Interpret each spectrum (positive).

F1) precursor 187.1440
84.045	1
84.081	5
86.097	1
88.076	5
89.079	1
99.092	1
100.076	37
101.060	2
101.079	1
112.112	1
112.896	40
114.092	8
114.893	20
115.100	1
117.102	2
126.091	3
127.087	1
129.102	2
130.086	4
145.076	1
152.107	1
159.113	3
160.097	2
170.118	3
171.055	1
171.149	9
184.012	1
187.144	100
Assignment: Best ion formula, uncertain: C9H19N2O2+. Retention 0.3 min.

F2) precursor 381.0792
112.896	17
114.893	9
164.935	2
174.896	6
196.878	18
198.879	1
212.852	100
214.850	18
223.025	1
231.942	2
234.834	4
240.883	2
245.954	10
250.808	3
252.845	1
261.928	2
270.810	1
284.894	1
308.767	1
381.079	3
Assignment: Likely inorganic or metal-containing ion. Retention 0.3 min.

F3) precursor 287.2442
84.081	1
99.092	1
100.076	97	C5H10NO+ (piece *CCCNC(C)=O)
101.079	6
112.112	1
112.896	1
114.092	26	C6H12NO+
132.102	2
158.118	64	C8H16NO2+
171.149	100	C9H19N2O+ (piece *CCCCNCCCNC(C)=O)
172.153	12
212.852	17
214.850	4
236.941	1
254.951	2
269.233	5	C14H29N4O+ (H2O lost)
270.236	1
282.983	1
287.244	28	C14H31N4O2+ precursor
Assignment: Likely N1,N12-Diacetylspermine, CC(=O)NCCCNCCCCNCCCNC(C)=O (C14H30N4O2, [M+H]+). Class: Carboximidic acids and derivatives. Retention 0.4 min.
Structure candidates for C14H30N4O2 [M+H]+, most likely first: N1,N12-Diacetylspermine, CC(=O)NCCCNCCCCNCCCNC(C)=O (0.72) | other (0.28)

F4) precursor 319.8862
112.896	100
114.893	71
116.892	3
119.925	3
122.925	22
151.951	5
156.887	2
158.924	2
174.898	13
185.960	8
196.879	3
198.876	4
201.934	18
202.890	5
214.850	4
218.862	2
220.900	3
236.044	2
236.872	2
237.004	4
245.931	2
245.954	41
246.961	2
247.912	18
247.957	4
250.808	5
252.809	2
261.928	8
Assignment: Likely inorganic or metal-containing ion. Retention 0.3 min.

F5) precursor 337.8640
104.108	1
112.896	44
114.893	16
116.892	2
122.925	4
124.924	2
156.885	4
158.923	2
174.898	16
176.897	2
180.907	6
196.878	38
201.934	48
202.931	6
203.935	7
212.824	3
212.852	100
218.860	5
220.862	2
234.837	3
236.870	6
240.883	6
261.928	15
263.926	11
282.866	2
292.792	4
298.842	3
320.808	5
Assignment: Likely inorganic or metal-containing ion. Retention 0.4 min.

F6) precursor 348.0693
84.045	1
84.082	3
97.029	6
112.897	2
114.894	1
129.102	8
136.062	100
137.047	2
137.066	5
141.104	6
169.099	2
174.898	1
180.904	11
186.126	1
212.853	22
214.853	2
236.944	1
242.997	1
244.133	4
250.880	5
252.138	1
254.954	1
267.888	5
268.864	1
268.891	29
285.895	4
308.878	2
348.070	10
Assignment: Likely inorganic or metal-containing ion. Retention 0.4 min.

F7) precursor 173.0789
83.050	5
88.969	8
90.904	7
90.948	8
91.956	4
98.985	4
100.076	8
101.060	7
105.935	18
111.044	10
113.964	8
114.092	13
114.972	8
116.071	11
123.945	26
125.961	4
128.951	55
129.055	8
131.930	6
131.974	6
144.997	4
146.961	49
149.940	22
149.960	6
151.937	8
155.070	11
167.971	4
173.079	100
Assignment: Low-mass fragments fit 116.071 C5H10NO2+. Retention 0.4 min.

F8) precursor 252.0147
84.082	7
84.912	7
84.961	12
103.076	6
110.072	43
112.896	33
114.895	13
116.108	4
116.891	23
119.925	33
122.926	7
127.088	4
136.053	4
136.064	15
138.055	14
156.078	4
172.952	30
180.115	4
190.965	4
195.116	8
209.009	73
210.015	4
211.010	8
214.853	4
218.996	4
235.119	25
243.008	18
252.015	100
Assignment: Precursor loses HNCO to 209.009. Retention 0.3 min.

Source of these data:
Organism or sample type: Homo sapiens
Acquired on: Q Exactive
Preparation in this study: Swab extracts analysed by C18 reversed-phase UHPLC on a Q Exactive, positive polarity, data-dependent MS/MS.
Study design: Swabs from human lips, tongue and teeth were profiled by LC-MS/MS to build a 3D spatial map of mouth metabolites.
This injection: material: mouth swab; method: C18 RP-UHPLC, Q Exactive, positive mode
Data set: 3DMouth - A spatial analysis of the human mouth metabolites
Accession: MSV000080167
